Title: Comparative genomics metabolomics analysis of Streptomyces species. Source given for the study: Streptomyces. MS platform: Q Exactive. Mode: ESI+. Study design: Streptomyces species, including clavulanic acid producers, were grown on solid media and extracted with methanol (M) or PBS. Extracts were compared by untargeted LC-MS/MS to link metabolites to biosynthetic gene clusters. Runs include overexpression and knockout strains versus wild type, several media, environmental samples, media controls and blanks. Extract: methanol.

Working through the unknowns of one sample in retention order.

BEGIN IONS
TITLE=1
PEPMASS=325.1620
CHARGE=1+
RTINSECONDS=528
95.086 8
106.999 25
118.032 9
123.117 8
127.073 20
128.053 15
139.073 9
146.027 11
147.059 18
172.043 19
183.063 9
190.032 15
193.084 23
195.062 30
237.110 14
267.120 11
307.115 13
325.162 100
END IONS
Small ions: 123.117 C9H15+, 95.086 C7H11+.

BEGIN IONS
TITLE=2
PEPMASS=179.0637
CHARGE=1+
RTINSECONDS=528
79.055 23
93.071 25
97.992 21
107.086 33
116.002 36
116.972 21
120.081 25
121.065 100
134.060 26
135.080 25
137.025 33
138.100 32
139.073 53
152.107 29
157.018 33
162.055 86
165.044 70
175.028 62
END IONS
Tentative composition C9H11N2S+. The call may need more than this one scan. Much of the strong signal is not assigned to this ion.

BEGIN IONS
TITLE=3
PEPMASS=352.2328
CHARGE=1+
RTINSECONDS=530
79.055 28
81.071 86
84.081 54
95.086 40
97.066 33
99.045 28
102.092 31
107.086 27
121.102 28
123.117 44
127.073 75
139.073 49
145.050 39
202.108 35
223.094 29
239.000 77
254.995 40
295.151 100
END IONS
Tentative composition C16H34NO7+. The call may need more than this one scan.
Annotated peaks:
  79.055 C6H7+
  81.071 C6H9+
  95.086 C7H11+
  97.066 C6H9O+
  99.045 C5H7O2+
  107.086 C8H11+
  121.102 C9H13+
  123.117 C9H15+
  145.050 C6H9O4+

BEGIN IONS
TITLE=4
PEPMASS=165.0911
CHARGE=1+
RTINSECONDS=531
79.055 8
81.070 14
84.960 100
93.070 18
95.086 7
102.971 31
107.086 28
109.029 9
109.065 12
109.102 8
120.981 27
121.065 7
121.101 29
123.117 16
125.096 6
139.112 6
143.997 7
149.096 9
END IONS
The ion is C10H13O2+. Much of the strong signal is not assigned to this ion.

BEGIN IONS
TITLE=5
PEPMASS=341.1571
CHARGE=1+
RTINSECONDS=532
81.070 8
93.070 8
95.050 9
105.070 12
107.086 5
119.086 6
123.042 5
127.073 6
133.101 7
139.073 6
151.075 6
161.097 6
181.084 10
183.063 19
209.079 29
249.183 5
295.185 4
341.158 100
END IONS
Tentative composition C15H26NaO7+.
Annotated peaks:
  81.070 C6H9+
  93.070 C7H9+
  95.050 C6H7O+
  105.070 C8H9+
  107.086 C8H11+
  119.086 C9H11+
  123.042 C5H8NaO2+
  127.073 C5H12NaO2+
  133.101 C10H13+
  139.073 C6H12NaO2+
  151.075 C9H11O2+ (C6H15NaO5 lost)
  161.097 C11H13O+ (C4H13NaO6 lost)
  181.084 C8H14NaO3+ (C7H12O4 lost)
  183.063 C7H12NaO4+ (C8H14O3 lost)
  209.079 C9H14NaO4+ (C6H12O3 lost)
  341.158 precursor

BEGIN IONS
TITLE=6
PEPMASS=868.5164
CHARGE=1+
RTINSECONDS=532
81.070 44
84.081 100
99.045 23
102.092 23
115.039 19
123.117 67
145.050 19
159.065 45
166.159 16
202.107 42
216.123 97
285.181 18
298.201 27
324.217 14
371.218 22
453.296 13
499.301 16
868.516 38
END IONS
Small ions: 166.159 C11H20N+, 123.117 C9H15+, 115.039 C5H7O3+, 102.092 C5H12NO+, 99.045 C5H7O2+, 84.081 C5H10N+, 81.070 C6H9+.

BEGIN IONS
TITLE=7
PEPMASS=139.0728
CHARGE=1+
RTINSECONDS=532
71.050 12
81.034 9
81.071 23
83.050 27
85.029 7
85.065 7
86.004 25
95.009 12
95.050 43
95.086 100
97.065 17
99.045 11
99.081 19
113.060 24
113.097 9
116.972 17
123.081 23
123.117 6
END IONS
Small ions: 99.081 C6H11O+, 97.065 C6H9O+, 95.050 C6H7O+, 85.065 C5H9O+, 83.050 C5H7O+, 81.034 C5H5O+, 71.050 C4H7O+.

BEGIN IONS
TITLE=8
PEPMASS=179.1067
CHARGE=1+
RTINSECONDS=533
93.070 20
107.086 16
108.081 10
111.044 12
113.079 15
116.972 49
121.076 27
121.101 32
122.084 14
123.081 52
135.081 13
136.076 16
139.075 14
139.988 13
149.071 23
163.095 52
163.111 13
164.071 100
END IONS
Ion C11H15O2+, likely [M+H]+ of C11H14O2; structure open. Much of the strong signal is not assigned to this ion.

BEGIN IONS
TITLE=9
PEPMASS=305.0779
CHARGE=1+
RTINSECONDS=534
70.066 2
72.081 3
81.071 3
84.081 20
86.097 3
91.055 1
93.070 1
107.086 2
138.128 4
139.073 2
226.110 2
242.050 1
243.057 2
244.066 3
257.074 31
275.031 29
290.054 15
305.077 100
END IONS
Ion C15H17N2OS2+, likely [M+H]+ of C15H16N2OS2; structure open.
Structure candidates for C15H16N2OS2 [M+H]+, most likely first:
  COc1ccc2c(c1)CCc1c(SC)nc(SC)nc1-2 0.18
  CSc1sc(-c2cncnc2)c2c1C(=O)CC(C)(C)C2 0.06
  COc1ccc2nc(C3=NCC(C)(SC)C=C3)sc2c1 0.04
  CSc1sc(-c2cnccn2)c2c1C(=O)CC(C)(C)C2 0.04
  none of these 0.68
Annotated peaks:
  70.066 C4H8N+
  72.081 C4H10N+
  81.071 C6H9+
  84.081 C5H10N+
  86.097 C5H12N+
  91.055 C7H7+
  93.070 C7H9+
  107.086 C8H11+ (C7H6N2OS2 lost)
  257.074 C14H13N2OS+ (CH4S lost)
  275.031 C13H11N2OS2+ (C2H6 lost)
  290.054 C14H14N2OS2+•
  305.077 precursor

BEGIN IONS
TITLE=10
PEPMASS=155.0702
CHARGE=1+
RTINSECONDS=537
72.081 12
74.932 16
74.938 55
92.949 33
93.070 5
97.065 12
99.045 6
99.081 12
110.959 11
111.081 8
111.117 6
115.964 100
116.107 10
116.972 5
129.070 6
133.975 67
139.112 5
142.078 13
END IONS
Ion C8H11O3+, likely [M+H]+ of C8H10O3; structure open. Much of the strong signal is not assigned to this ion.

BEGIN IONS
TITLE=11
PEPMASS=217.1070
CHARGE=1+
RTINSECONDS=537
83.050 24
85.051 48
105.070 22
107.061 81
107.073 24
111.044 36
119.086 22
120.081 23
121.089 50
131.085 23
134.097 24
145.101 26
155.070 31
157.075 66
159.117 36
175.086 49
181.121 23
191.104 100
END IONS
Small ions: 155.070 C8H11O3+, 134.097 C9H12N+, 120.081 C8H10N+, 111.044 C6H7O2+, 107.061 C6H7N2+, 83.050 C5H7O+.

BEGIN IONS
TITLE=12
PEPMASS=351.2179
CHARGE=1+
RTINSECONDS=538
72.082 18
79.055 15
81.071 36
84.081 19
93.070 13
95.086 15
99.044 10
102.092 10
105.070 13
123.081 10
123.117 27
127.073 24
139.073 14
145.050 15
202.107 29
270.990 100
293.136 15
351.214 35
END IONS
Small ions: 123.117 C9H15+, 123.081 C8H11O+, 105.070 C8H9+, 102.092 C5H12NO+, 99.044 C5H7O2+, 95.086 C7H11+, 93.070 C7H9+, 84.081 C5H10N+, 81.071 C6H9+, 79.055 C6H7+.

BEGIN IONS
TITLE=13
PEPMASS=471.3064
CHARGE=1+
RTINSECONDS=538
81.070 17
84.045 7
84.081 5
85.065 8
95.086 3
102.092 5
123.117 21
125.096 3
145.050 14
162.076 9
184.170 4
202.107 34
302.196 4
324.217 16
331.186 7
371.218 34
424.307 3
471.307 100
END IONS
Tentative composition C24H43N2O7+.
Annotated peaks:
  81.070 C6H9+
  84.045 C4H6NO+
  84.081 C5H10N+
  85.065 C5H9O+
  95.086 C7H11+
  102.092 C5H12NO+
  123.117 C9H15+
  125.096 C8H13O+
  145.050 C6H9O4+
  162.076 C6H12NO4+
  184.170 C11H22NO+
  202.107 C9H16NO4+
  302.196 C15H28NO5+ (C9H15NO2 lost)
  324.217 C18H30NO4+ (C6H13NO3 lost)
  331.186 C15H27N2O6+ (C9H16O lost)
  371.218 C18H31N2O6+ (C6H12O lost)
  471.307 precursor

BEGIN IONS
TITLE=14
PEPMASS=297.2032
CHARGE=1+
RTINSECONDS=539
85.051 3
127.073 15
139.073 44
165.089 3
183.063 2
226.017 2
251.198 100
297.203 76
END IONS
Neutral losses: CH2O2 to 251.198.

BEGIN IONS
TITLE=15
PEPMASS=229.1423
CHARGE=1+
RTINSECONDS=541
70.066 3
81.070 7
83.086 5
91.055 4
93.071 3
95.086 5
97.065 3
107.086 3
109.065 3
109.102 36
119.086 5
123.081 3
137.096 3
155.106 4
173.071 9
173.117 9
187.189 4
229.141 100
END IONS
Small ions: 173.117 C9H17O3+, 137.096 C9H13O+, 123.081 C8H11O+, 109.102 C8H13+, 109.065 C7H9O+, 107.086 C8H11+, 97.065 C6H9O+, 95.086 C7H11+, 93.071 C7H9+, 83.086 C6H11+, 81.070 C6H9+. Candidate ion formulas, none certain: C11H18N4Na+ (61% of fragment height).
